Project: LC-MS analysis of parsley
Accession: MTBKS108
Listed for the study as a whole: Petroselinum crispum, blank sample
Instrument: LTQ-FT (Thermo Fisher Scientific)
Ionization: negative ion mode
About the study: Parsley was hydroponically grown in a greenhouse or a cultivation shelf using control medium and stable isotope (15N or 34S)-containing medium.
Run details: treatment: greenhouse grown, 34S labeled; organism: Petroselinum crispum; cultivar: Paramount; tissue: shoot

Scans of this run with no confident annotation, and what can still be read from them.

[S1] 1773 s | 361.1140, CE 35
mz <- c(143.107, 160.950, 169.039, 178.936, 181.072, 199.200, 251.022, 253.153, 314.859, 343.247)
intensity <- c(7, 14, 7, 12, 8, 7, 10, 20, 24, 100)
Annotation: Ion formula C15H21O10-; adduct and structure open. This scan alone may not settle the call. Much of the strong signal is not assigned to this ion.

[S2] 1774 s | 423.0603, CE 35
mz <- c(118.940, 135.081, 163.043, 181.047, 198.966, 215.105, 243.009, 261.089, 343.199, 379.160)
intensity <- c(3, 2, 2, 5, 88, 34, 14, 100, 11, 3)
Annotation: Ion formula C15H19O12S-; adduct and structure open. This scan alone may not settle the call. Much of the strong signal is not assigned to this ion.

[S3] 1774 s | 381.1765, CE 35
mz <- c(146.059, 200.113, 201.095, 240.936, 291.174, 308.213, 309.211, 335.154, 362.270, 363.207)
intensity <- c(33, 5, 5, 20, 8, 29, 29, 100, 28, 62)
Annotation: Ion formula probably C16H29O10-. This ion alone may not settle the call. Much of the strong signal is not assigned to this ion.

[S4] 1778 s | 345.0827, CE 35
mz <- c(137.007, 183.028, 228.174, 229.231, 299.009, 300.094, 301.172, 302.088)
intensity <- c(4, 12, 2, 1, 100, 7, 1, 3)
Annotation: Ion formula C14H17O10-; adduct and structure open. This ion alone may not settle the call. Much of the strong signal is not assigned to this ion.

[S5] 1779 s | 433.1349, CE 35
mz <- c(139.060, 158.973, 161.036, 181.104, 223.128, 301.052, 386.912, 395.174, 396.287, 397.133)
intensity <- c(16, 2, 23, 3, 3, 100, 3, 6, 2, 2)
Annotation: Ion formula C18H25O12-; adduct and structure open. This scan alone may not settle the call. Much of the strong signal is not assigned to this ion.

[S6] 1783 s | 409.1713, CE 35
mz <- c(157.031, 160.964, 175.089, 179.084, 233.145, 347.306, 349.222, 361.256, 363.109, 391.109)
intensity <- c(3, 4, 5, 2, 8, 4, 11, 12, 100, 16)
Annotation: Ion formula probably C17H29O11-. This scan alone may not settle the call. Much of the strong signal is not assigned to this ion. The spectrum may be mixed.

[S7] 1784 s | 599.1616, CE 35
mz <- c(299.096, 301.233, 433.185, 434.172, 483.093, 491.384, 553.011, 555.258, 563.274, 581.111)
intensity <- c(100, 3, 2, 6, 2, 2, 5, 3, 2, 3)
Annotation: Ion formula probably C26H31O16-.

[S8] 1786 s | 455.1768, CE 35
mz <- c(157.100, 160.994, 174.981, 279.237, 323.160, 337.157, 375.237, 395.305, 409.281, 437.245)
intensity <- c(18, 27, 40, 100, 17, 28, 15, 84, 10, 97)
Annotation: Ion formula probably C18H31O13-. This ion alone may not settle the call. Much of the strong signal is not assigned to this ion.

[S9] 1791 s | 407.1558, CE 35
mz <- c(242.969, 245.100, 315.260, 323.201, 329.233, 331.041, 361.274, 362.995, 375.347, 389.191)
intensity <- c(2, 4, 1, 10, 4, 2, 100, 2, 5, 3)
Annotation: Ion formula probably C17H27O11-. This scan alone may not settle the call. Much of the strong signal is not assigned to this ion.

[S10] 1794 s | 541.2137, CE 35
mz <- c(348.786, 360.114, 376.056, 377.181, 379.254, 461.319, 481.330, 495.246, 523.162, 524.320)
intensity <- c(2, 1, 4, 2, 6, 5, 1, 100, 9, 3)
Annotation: Ion formula probably C22H37O15-. This scan alone may not settle the call. Much of the strong signal is not assigned to this ion.

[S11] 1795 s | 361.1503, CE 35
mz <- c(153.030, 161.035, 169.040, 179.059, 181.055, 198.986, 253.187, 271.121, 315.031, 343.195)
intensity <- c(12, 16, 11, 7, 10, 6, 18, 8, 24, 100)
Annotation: Ion formula probably C16H25O9-. This ion alone may not settle the call. Much of the strong signal is not assigned to this ion. The spectrum may be mixed.

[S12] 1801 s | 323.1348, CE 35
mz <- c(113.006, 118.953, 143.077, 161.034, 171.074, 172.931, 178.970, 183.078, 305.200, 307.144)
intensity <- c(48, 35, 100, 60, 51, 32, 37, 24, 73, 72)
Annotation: Ion formula probably C13H23O9-. Much of the strong signal is not assigned to this ion.

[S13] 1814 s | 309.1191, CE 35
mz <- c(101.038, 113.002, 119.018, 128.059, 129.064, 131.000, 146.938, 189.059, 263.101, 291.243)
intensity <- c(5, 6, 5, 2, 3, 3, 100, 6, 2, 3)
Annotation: Ion formula C12H21O9-; adduct and structure open. This scan alone may not settle the call. Much of the strong signal is not assigned to this ion.

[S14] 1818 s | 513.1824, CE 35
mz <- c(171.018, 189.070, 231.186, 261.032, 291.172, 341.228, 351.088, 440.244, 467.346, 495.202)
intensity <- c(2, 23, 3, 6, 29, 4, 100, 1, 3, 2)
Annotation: Ion formula C20H33O15-; adduct and structure open. This scan alone may not settle the call. Much of the strong signal is not assigned to this ion.

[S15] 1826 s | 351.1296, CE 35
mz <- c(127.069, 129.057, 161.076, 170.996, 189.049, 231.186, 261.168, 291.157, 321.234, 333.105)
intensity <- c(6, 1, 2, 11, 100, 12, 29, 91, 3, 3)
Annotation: Ion formula C14H23O10-; adduct and structure open. This scan alone may not settle the call. Much of the strong signal is not assigned to this ion.
